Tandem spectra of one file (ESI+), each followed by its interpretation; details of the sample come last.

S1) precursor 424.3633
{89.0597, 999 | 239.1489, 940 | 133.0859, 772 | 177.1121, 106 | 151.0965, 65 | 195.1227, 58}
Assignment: Likely Laureth-5, CCCCCCCCCCCCOCCOCCOCCOCCOCCO or a close isomer (C22H46O6, [M+NH4]+). Likely class: Organooxygen compounds. Retention 631 s.
Fragment ions: 239.1489: C10H23O6+ (C12H27N lost); 195.1227: C8H19O5+; 151.0965: C6H15O4+
Candidates for C22H46O6 [M+NH4]+, with the chance of each: Laureth-5, CCCCCCCCCCCCOCCOCCOCCOCCOCCO, p=0.49; CCCCCCCCCCC(C)OCCOCCOCCOCCOCCO, p=0.17; CCCCCCCCCC(CC)OCCOCCOCCOCCOCCO, p=0.09; CCCCCCCC(CCCC)OCCOCCOCCOCCOCCO, p=0.04; other, p=0.21

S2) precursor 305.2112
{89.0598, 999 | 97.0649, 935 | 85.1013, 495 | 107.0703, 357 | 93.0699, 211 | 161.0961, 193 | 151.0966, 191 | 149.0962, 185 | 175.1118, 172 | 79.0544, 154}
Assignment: Ion C19H29O3+, likely [M+H]+ of C19H28O3; structure open. Retention 631 s.
Fragment ions: 175.1118: C12H15O+ (C7H14O2 lost); 161.0961: C11H13O+ (C8H16O2 lost); 149.0962: C10H13O+ (C9H16O2 lost); 107.0703: C4H11O3+ (C15H18 lost); 97.0649: C6H9O+; 93.0699: C7H9+; 85.1013: C6H13+; 79.0544: C6H7+

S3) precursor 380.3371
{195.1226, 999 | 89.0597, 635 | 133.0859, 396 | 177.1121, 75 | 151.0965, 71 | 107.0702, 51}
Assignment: Tentatively 3,6,9,12-Tetraoxatetracosan-1-ol, CCCCCCCCCCCCOCCOCCOCCOCCO or a related isomer (C20H42O5, [M+NH4]+). Likely class: Organooxygen compounds. Retention 632 s.
Fragment ions: 195.1226: C8H19O5+ (C12H27N lost); 151.0965: C6H15O4+; 107.0702: C4H11O3+
Candidates for C20H42O5 [M+NH4]+, with the chance of each: 3,6,9,12-Tetraoxatetracosan-1-ol, CCCCCCCCCCCCOCCOCCOCCOCCO, p=0.69; 2-[2-[2-(2-dodecan-2-yloxyethoxy)ethoxy]ethoxy]ethanol, CCCCCCCCCCC(C)OCCOCCOCCOCCO, p=0.09; 2-[2-[2-(2-dodecan-3-yloxyethoxy)ethoxy]ethoxy]ethanol, CCCCCCCCCC(CC)OCCOCCOCCOCCO, p=0.06; other, p=0.16

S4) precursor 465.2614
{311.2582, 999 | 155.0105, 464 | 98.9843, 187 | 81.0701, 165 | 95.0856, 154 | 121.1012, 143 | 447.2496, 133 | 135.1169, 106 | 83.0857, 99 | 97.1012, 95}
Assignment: Ion formula probably C22H42O8P+. Retention 632 s.
Fragment ions: 447.2496: C22H40O7P+ (H2O lost); 311.2582: C19H35O3+ (C3H7O5P lost); 155.0105: C3H8O5P+; 135.1169: C10H15+; 121.1012: C9H13+; 98.9843: H4O4P+; 97.1012: C7H13+; 95.0856: C7H11+; 83.0857: C6H11+; 81.0701: C6H9+

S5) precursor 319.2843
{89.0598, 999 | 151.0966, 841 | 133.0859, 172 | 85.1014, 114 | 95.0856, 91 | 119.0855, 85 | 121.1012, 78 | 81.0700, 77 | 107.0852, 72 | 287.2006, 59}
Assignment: Tentatively Triethylene Glycol Monododecyl Ether, CCCCCCCCCCCCOCCOCCOCCO or a related isomer (C18H38O4, [M+H]+). Likely class: Organooxygen compounds. Retention 633 s.
Fragment ions: 151.0966: C6H15O4+ (C12H24 lost); 121.1012: C9H13+ (C9H26O4 lost); 119.0855: C9H11+; 107.0852: C8H11+; 95.0856: C7H11+; 85.1014: C6H13+; 81.0700: C6H9+
Candidates for C18H38O4 [M+H]+, with the chance of each: Triethylene Glycol Monododecyl Ether, CCCCCCCCCCCCOCCOCCOCCO, p=0.57; other, p=0.43

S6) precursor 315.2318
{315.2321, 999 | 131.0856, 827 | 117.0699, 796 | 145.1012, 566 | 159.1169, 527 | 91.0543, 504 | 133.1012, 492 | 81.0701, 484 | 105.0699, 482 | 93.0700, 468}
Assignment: Tentatively the lipid FA 20:5;O methyl ester (C21H32O3, [M+H-H2O]+). Retention 634 s.
Fragment ions: 315.2321: C21H31O2+ (precursor); 159.1169: C12H15+ (C9H16O2 lost); 145.1012: C11H13+ (C10H18O2 lost); 133.1012: C10H13+ (C11H18O2 lost); 131.0856: C10H11+ (C11H20O2 lost); 117.0699: C9H9+ (C12H22O2 lost); 105.0699: C8H9+; 93.0700: C7H9+; 91.0543: C7H7+; 81.0701: C6H9+

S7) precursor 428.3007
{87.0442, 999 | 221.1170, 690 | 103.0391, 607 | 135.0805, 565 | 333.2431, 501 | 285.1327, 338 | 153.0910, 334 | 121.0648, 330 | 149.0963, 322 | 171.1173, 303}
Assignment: Tentatively 2-[2-[2-[2-(4-nonylphenoxy)ethoxy]ethoxy]ethoxy]acetic acid, CCCCCCCCCc1ccc(OCCOCCOCCOCC(=O)O)cc1 or a related isomer (C23H38O6, [M+NH4]+). Retention 634 s.
Fragment ions: 333.2431: C21H33O3+ (C2H9NO3 lost); 285.1327: C14H21O6+ (C9H21N lost); 221.1170: C13H17O3+; 171.1173: C13H15+; 153.0910: C9H13O2+; 149.0963: C10H13O+; 135.0805: C9H11O+; 121.0648: C8H9O+; 103.0391: C4H7O3+; 87.0442: C4H7O2+
Candidates for C23H38O6 [M+NH4]+, with the chance of each: 2-[2-[2-[2-(4-nonylphenoxy)ethoxy]ethoxy]ethoxy]acetic acid, CCCCCCCCCc1ccc(OCCOCCOCCOCC(=O)O)cc1, p=0.12; CCC(C)CCC(CC)c1ccc(OCCOCCOCCOCC(=O)O)cc1, p=0.04; other, p=0.84

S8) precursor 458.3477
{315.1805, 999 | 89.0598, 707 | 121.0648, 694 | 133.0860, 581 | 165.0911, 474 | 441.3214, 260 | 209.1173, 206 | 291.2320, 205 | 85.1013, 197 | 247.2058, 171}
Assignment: Tentatively CCCCCCCCCc1ccc(OCCOCCOCCOCCOCCO)cc1 or a related isomer (C25H44O6, [M+NH4]+). Retention 635 s.
Fragment ions: 441.3214: C25H45O6+ (NH3 lost); 315.1805: C16H27O6+ (C9H21N lost); 247.2058: C17H27O+; 209.1173: C12H17O3+; 165.0911: C10H13O2+; 121.0648: C8H9O+; 85.1013: C6H13+
Candidates for C25H44O6 [M+NH4]+, with the chance of each: CCCCCCC(C)(C)c1ccc(OCCOCCOCCOCCOCCO)cc1, p=0.28; CCCCCCCCCc1ccc(OCCOCCOCCOCCOCCO)cc1, p=0.14; other, p=0.58

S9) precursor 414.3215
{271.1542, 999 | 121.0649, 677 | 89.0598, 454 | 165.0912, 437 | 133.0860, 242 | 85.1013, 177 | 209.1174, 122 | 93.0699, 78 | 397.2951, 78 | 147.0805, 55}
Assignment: Ion C23H44NO5+, likely [M+NH4]+ of C23H40O5; structure open. Retention 635 s.
Fragment ions: 397.2951: C23H41O5+ (NH3 lost); 271.1542: C14H23O5+ (C9H21N lost); 209.1174: C12H17O3+; 165.0912: C10H13O2+; 147.0805: C10H11O+; 121.0649: C8H9O+; 93.0699: C7H9+; 85.1013: C6H13+
Candidates for C23H40O5 [M+NH4]+, with the chance of each: CCCCCCC(C)(C)c1ccc(OCCOCCOCCOCCO)cc1, p=0.30; other, p=0.70

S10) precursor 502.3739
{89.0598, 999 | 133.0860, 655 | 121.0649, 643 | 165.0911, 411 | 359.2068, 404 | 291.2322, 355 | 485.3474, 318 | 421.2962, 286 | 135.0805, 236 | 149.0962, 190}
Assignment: Tentatively CCCCCCCCCc1ccc(OCCOCCOCCOCCOCCOCCO)cc1 or a related isomer (C27H48O7, [M+NH4]+). Retention 636 s.
Fragment ions: 485.3474: C27H49O7+ (NH3 lost); 421.2962: C25H41O5+ (C2H11NO2 lost); 359.2068: C18H31O7+ (C9H21N lost); 165.0911: C10H13O2+; 149.0962: C10H13O+; 135.0805: C9H11O+; 121.0649: C8H9O+
Candidates for C27H48O7 [M+NH4]+, with the chance of each: CCCCCCC(C)(C)c1ccc(OCCOCCOCCOCCOCCOCCO)cc1, p=0.21; CCCCCCCCCc1ccc(OCCOCCOCCOCCOCCOCCO)cc1, p=0.14; other, p=0.65

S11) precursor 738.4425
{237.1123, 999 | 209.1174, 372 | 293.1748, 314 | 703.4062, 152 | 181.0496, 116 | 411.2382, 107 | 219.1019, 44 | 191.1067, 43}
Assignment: Precursor loses H2O + NH3 to 703.4062. Tentative formulas, best first: C39H64NO12+, score 0.78. If C39H64NO12+: peaks explained: 703.4062 C39H59O11+, 411.2382 C22H35O7+, 293.1748 C17H25O4+, 237.1123 C13H17O4+, 219.1019 C13H15O3+, 209.1174 C12H17O3+, 191.1067 C12H15O2+, 181.0496 C9H9O4+. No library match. Retention 637 s.

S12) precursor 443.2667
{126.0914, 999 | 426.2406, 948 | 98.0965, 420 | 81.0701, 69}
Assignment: Precursor loses NH3 to 426.2406. Low-mass fragments fit 126.0914 C7H12NO+, 98.0965 C6H12N+, 81.0701 C6H9+. Tentative formulas, best first: C27H36N2NaO2+, score 0.09. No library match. Retention 639 s.

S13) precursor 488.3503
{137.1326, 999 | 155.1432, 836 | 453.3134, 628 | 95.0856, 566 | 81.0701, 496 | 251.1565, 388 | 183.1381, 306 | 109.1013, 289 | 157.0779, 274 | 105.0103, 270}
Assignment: Precursor loses H2O + NH3 to 453.3134. Low-mass fragments fit 155.1432 C10H19O+, 137.1326 C10H17+, 109.1013 C8H13+, 95.0856 C7H11+, 81.0701 C6H9+. Tentative formulas, best first: C27H51ClNO4+, score 0.44. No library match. Retention 640 s.

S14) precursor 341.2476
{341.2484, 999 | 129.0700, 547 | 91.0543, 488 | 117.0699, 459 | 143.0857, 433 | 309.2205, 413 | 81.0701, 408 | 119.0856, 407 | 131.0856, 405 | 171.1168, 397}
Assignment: Tentatively the lipid FA 22:6;O methyl ester (C23H34O3, [M+H-H2O]+). Retention 642 s.
Fragment ions: 341.2484: C23H33O2+ (precursor); 171.1168: C13H15+ (C10H18O2 lost); 143.0857: C11H11+ (C12H22O2 lost); 131.0856: C10H11+; 129.0700: C10H9+; 119.0856: C9H11+; 117.0699: C9H9+; 91.0543: C7H7+; 81.0701: C6H9+

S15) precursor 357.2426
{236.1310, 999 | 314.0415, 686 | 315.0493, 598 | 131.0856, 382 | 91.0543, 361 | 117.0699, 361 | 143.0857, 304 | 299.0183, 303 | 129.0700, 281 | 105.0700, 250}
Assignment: Ion formula probably C23H33O3+. This scan alone may not settle the call. Retention 645 s.
Fragment ions: 143.0857: C11H11+; 131.0856: C10H11+; 129.0700: C10H9+; 117.0699: C9H9+; 105.0700: C8H9+; 91.0543: C7H7+

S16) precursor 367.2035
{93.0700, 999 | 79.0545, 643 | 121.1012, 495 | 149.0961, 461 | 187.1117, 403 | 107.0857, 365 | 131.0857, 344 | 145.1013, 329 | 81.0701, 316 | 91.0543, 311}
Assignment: Ion formula probably C22H32KO2+. This ion alone may not settle the call. Retention 646 s.
Fragment ions: 187.1117: C13H15O+ (C9H17KO lost); 149.0961: C10H13O+; 145.1013: C11H13+; 131.0857: C10H11+; 121.1012: C9H13+; 107.0857: C8H11+; 93.0700: C7H9+; 91.0543: C7H7+; 81.0701: C6H9+; 79.0545: C6H7+

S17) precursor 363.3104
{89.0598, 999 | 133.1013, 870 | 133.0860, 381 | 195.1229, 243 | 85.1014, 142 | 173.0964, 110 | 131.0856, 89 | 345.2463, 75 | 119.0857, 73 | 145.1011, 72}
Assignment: Likely 3,6,9,12-Tetraoxatetracosan-1-ol, CCCCCCCCCCCCOCCOCCOCCOCCO or a close isomer (C20H42O5, [M+H]+). Retention 647 s.
Fragment ions: 195.1229: C8H19O5+ (C12H24 lost); 145.1011: C11H13+; 133.1013: C10H13+; 131.0856: C10H11+; 119.0857: C9H11+; 85.1014: C6H13+
Candidates for C20H42O5 [M+H]+, with the chance of each: 3,6,9,12-Tetraoxatetracosan-1-ol, CCCCCCCCCCCCOCCOCCOCCOCCO, p=0.23; other, p=0.77

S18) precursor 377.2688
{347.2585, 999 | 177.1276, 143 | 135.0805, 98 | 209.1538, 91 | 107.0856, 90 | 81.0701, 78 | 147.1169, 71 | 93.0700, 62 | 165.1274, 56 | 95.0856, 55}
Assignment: The ion is C23H37O4+. This scan alone may not settle the call. Retention 648 s.
Fragment ions: 347.2585: C22H35O3+ (CH2O lost); 209.1538: C13H21O2+ (C10H16O2 lost); 177.1276: C12H17O+; 165.1274: C11H17O+; 147.1169: C11H15+; 135.0805: C9H11O+; 107.0856: C8H11+; 95.0856: C7H11+; 93.0700: C7H9+; 81.0701: C6H9+

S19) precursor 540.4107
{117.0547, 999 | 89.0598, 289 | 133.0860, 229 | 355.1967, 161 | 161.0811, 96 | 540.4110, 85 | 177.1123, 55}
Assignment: Likely CCCCCCCCCCCCOCCOCCOCCOCCOCCOCCOCC(=O)OC or a close isomer (C27H54O9, [M+NH4]+). Likely class: Carboxylic acids and derivatives. Retention 648 s.
Fragment ions: 540.4110: C27H58NO9+ (precursor); 355.1967: C15H31O9+ (C12H27N lost); 177.1123: C8H17O4+; 161.0811: C7H13O4+; 133.0860: C6H13O3+; 117.0547: C5H9O3+; 89.0598: C4H9O2+
Candidates for C27H54O9 [M+NH4]+, with the chance of each: CCCCCCCCCCCCOCCOCCOCCOCCOCCOCCOCC(=O)OC, p=0.75; other, p=0.25

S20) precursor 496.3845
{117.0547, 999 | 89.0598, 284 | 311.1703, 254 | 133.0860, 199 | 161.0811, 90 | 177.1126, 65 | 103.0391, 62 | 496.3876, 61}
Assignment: Likely CCCCCCCCCCCCOCCOCCOCCOCCOCCOCC(=O)OC or a close isomer (C25H50O8, [M+NH4]+). Likely class: Carboxylic acids and derivatives. Retention 649 s.
Fragment ions: 496.3876: C25H54NO8+ (precursor); 311.1703: C13H27O8+ (C12H27N lost); 177.1126: C8H17O4+; 161.0811: C7H13O4+; 133.0860: C6H13O3+; 117.0547: C5H9O3+; 103.0391: C4H7O3+; 89.0598: C4H9O2+
Candidates for C25H50O8 [M+NH4]+, with the chance of each: CCCCCCCCCCCCOCCOCCOCCOCCOCCOCC(=O)OC, p=0.73; other, p=0.27

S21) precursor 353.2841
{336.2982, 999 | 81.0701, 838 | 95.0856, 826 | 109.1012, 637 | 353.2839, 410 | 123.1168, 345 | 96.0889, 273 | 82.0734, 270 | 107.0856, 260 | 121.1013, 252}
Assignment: The ion is C25H37O+. Likely class: Prenol lipids. This scan alone may not settle the call. Retention 652 s.
Fragment ions: 353.2839: C25H37O+ (precursor); 123.1168: C9H15+; 121.1013: C9H13+; 109.1012: C8H13+; 107.0856: C8H11+; 95.0856: C7H11+; 81.0701: C6H9+

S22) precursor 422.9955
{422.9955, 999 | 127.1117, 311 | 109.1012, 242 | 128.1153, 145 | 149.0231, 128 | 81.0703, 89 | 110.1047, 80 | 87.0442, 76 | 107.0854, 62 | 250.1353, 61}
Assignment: Low-mass fragments fit 149.0231 C8H5O3+, 127.1117 C8H15O+, 109.1012 C8H13+, 107.0854 C8H11+, 87.0442 C4H7O2+, 81.0703 C6H9+. Commonly read as 149.0231 (phthalate), though other structures fit. No confident formula. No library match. Retention 655 s.

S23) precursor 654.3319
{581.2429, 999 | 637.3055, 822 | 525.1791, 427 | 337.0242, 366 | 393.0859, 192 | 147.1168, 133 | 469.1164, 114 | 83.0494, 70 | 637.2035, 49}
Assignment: [M+NH4]+ of C33H50O8P2; best candidate, uncertain: CC(C)(C)c1ccc(OP2(=O)OCC3(CO2)COP(=O)(Oc2ccc(C(C)(C)C)cc2C(C)(C)C)OC3)c(C(C)(C)C)c1. Likely class: Organic phosphoric acids and derivatives. Retention 657 s.
Fragment ions: 637.3055: C33H51O8P2+ (NH3 lost); 581.2429: C29H43O8P2+ (C4H11N lost); 525.1791: C25H35O8P2+ (C8H19N lost); 393.0859: C15H23O8P2+; 337.0242: C11H15O8P2+; 147.1168: C11H15+; 83.0494: C5H7O+
Candidates for C33H50O8P2 [M+NH4]+, with the chance of each: CC(C)(C)c1ccc(OP2(=O)OCC3(CO2)COP(=O)(Oc2ccc(C(C)(C)C)cc2C(C)(C)C)OC3)c(C(C)(C)C)c1, p=0.66; other, p=0.34

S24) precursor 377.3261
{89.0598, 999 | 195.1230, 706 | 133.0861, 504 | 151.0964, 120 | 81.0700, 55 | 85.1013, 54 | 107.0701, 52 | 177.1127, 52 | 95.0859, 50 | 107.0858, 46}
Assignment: Tentatively 2-[2-[2-(2-tridecoxyethoxy)ethoxy]ethoxy]ethanol, CCCCCCCCCCCCCOCCOCCOCCOCCO or a related isomer (C21H44O5, [M+H]+). Likely class: Organooxygen compounds. Retention 657 s.
Fragment ions: 195.1230: C8H19O5+ (C13H26 lost); 151.0964: C6H15O4+; 107.0858: C8H11+; 107.0701: C4H11O3+; 95.0859: C7H11+; 85.1013: C6H13+; 81.0700: C6H9+
Candidates for C21H44O5 [M+H]+, with the chance of each: 2-[2-[2-(2-tridecoxyethoxy)ethoxy]ethoxy]ethanol, CCCCCCCCCCCCCOCCOCCOCCOCCO, p=0.61; other, p=0.39

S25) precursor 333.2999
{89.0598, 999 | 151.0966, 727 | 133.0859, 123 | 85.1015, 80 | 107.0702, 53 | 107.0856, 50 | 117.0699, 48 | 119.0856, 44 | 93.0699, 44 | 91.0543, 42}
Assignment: Tentatively 2-[2-(2-tridecoxyethoxy)ethoxy]ethanol, CCCCCCCCCCCCCOCCOCCOCCO or a related isomer (C19H40O4, [M+H]+). Likely class: Organooxygen compounds. Retention 657 s.
Fragment ions: 151.0966: C6H15O4+ (C13H26 lost); 119.0856: C9H11+; 107.0856: C8H11+; 107.0702: C4H11O3+; 93.0699: C7H9+; 91.0543: C7H7+; 85.1015: C6H13+
Candidates for C19H40O4 [M+H]+, with the chance of each: 2-[2-(2-tridecoxyethoxy)ethoxy]ethanol, CCCCCCCCCCCCCOCCOCCOCCO, p=0.51; other, p=0.49

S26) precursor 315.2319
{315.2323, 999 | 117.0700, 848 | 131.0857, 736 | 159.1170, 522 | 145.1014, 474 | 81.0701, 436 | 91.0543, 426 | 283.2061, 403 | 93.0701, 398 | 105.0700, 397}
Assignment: Tentatively the lipid FA 20:5;O methyl ester (C21H32O3, [M+H-H2O]+). Retention 659 s.
Fragment ions: 315.2323: C21H31O2+ (precursor); 283.2061: C20H27O+ (CH4O lost); 159.1170: C12H15+ (C9H16O2 lost); 145.1014: C11H13+ (C10H18O2 lost); 131.0857: C10H11+ (C11H20O2 lost); 117.0700: C9H9+ (C12H22O2 lost); 105.0700: C8H9+; 93.0701: C7H9+; 91.0543: C7H7+; 81.0701: C6H9+

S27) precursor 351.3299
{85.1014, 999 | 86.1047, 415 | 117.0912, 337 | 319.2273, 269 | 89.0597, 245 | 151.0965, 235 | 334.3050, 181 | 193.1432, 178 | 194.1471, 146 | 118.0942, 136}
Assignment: Low-mass fragments fit 151.0965 C6H15O4+, 117.0912 C6H13O2+, 89.0597 C4H9O2+, 85.1014 C6H13+. Commonly read as 89.0597 (polyethylene glycol unit), though other structures fit. No confident formula. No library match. Retention 661 s.

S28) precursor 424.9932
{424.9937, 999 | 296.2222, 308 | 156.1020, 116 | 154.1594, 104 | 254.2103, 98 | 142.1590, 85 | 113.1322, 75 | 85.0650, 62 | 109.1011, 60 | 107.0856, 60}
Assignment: Low-mass fragments fit 156.1020 C8H14NO2+, 154.1594 C10H20N+, 142.1590 C9H20N+, 113.1322 C8H17+, 109.1011 C8H13+, 107.0856 C8H11+, 85.0650 C5H9O+. No confident formula. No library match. Retention 663 s.

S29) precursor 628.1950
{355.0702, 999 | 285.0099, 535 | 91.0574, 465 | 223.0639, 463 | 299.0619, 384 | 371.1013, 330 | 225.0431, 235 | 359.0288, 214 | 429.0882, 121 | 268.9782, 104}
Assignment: Reads as siloxane background ion. Retention 686 s.

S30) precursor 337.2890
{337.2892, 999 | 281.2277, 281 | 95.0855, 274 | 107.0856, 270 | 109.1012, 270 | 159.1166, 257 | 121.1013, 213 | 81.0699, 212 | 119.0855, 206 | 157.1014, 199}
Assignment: Ion formula probably C25H37+. Retention 706 s.
Fragment ions: 337.2892: C25H37+ (precursor); 159.1166: C12H15+ (C13H22 lost); 157.1014: C12H13+ (C13H24 lost); 121.1013: C9H13+; 119.0855: C9H11+; 109.1012: C8H13+; 107.0856: C8H11+; 95.0855: C7H11+; 81.0699: C6H9+

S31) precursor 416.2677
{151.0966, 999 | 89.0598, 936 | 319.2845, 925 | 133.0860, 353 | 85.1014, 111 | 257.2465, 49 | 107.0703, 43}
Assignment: Likely 2-[2-(2-dodecoxyethoxy)ethoxy]ethyl hydrogen sulfate, CCCCCCCCCCCCOCCOCCOCCOS(=O)(=O)O or a close isomer (C18H38O7S, [M+NH4]+). Likely class: Organic sulfuric acids and derivatives. Retention 708 s.
Fragment ions: 319.2845: C18H39O4+ (H3NO3S lost); 151.0966: C6H15O4+; 133.0860: C6H13O3+; 107.0703: C4H11O3+; 89.0598: C4H9O2+; 85.1014: C6H13+
Candidates for C18H38O7S [M+NH4]+, with the chance of each: 2-[2-(2-dodecoxyethoxy)ethoxy]ethyl hydrogen sulfate, CCCCCCCCCCCCOCCOCCOCCOS(=O)(=O)O, p=0.70; other, p=0.30

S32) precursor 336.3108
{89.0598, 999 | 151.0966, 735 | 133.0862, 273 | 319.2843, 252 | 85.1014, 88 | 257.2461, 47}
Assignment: Likely Triethylene Glycol Monododecyl Ether, CCCCCCCCCCCCOCCOCCOCCO or a close isomer (C18H38O4, [M+NH4]+). Likely class: Organooxygen compounds. Retention 708 s.
Fragment ions: 319.2843: C18H39O4+ (NH3 lost); 151.0966: C6H15O4+ (C12H27N lost); 85.1014: C6H13+
Candidates for C18H38O4 [M+NH4]+, with the chance of each: Triethylene Glycol Monododecyl Ether, CCCCCCCCCCCCOCCOCCOCCO, p=0.72; 2-[2-[2-(10-methylundecoxy)ethoxy]ethoxy]ethanol, CC(C)CCCCCCCCCOCCOCCOCCO, p=0.06; 2-[2-[2-(3-methylundecoxy)ethoxy]ethoxy]ethanol, CCCCCCCCC(C)CCOCCOCCOCCO, p=0.05; 2-[2-[2-(9-methylundecoxy)ethoxy]ethoxy]ethanol, CCC(C)CCCCCCCCOCCOCCOCCO, p=0.04; 2-[2-[2-(5-methylundecoxy)ethoxy]ethoxy]ethanol, CCCCCCC(C)CCCCOCCOCCOCCO, p=0.03; other, p=0.10

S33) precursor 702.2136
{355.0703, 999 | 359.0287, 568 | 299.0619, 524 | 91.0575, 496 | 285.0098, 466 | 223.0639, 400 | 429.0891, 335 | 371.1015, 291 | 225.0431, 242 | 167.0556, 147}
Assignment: Reads as siloxane background ion. Retention 712 s.

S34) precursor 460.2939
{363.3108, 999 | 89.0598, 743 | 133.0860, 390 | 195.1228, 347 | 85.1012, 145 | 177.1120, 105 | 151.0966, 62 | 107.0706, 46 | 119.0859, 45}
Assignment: Likely CCCCCCCCCCCCOCCOCCOCCOCCOS(=O)(=O)O or a close isomer (C20H42O8S, [M+NH4]+). Likely class: Organic sulfuric acids and derivatives. Retention 715 s.
Fragment ions: 363.3108: C20H43O5+ (H3NO3S lost); 195.1228: C8H19O5+; 177.1120: C8H17O4+; 151.0966: C6H15O4+; 133.0860: C6H13O3+; 119.0859: C9H11+; 107.0706: C4H11O3+; 89.0598: C4H9O2+; 85.1012: C6H13+
Candidates for C20H42O8S [M+NH4]+, with the chance of each: CCCCCCCCCCCCOCCOCCOCCOCCOS(=O)(=O)O, p=0.75; other, p=0.25

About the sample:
Source given for the study: Ocean Environmental Samples
Mass spectrometer: Q Exactive
This injection: method: Q Exactive
Project: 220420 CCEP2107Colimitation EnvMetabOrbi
